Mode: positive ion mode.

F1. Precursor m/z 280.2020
(74.097,999) <C4H12N+>
(234.113,151)
(162.091,113)
(262.108,112)
(114.091,79) <C6H12NO+>
(190.086,73)
(57.070,72) <C4H9+>
(216.102,71)
(220.097,54)
(262.072,53)
Annotation?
Tentative composition C15H26N3O2+. A better scan would help confirm this. Observed at 2.9 min.

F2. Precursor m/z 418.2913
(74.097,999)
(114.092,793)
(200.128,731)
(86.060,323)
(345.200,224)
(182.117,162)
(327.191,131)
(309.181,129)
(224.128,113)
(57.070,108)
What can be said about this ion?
By mass alone: 114.092 C6H12NO+, 86.060 C4H8NO+, 74.097 C4H12N+, 57.070 C4H9+. No formula scored well. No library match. Observed at 2.9 min.

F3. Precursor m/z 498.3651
(498.364,999) <C25H48N5O5+ precursor>
(114.092,852) <C6H12NO+>
(74.097,513) <C4H12N+>
(227.176,272) <C12H23N2O2+>
(209.164,265) <C10H19N5+•>
(96.081,253) <C6H10N+>
(255.169,225) <C11H21N5O2+•>
(385.280,184)
(272.196,163)
(322.247,143)
What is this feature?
Tentative composition C25H48N5O5+. Observed at 3.0 min.

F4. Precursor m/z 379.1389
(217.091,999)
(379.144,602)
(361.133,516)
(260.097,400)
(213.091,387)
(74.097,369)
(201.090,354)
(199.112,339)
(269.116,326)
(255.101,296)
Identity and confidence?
Tentative composition C19H23O8+. Observed at 3.0 min.

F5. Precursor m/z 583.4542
(583.454,999) <C30H59N6O5+ precursor>
(114.092,553) <C6H12NO+>
(227.175,280) <C12H23N2O2+>
(209.165,240) <C12H21N2O+>
(470.370,161) <C24H48N5O4+>
(96.081,152) <C6H10N+>
(322.249,138)
(340.259,129) <C16H32N6O2+•>
(357.286,97)
(244.202,97) <C12H26N3O2+>
Annotation?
Ion C30H59N6O5+, likely [M+H]+ of C30H58N6O5; structure open. Observed at 3.0 min.

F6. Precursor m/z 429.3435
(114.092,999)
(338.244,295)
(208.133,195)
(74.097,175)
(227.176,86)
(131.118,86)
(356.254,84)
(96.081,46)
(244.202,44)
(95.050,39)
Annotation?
By mass alone: 131.118 C6H15N2O+, 114.092 C6H12NO+, 74.097 C4H12N+. Ranked ion formulas (unconfirmed): C22H45N4O4+ 0.22. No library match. Observed at 3.0 min.

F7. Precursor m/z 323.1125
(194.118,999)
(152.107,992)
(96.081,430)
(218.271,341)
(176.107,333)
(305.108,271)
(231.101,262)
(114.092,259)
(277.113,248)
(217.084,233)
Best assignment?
By mass alone: 152.107 C9H14NO+, 114.092 C6H12NO+, 96.081 C6H10N+. No formula scored well. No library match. Observed at 3.0 min.

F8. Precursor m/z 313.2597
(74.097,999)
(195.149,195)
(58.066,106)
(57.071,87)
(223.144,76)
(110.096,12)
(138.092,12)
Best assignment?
By mass alone: 74.097 C4H12N+. Ranked ion formulas (unconfirmed): C16H33N4O2+ 0.34. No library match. Observed at 3.0 min.

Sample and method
Source given for the study: environmental samples
MS platform: Q Exactive
Study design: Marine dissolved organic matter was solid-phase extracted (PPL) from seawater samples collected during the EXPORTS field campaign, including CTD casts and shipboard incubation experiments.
Setting: CTD cast seawater
Method: LC-MS/MS positive mode, Q Exactive
Material: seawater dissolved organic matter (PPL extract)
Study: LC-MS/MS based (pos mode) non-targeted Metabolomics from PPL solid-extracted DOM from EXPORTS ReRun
Tags: dom, EXPORTS, Marine Metabolomics
Accession: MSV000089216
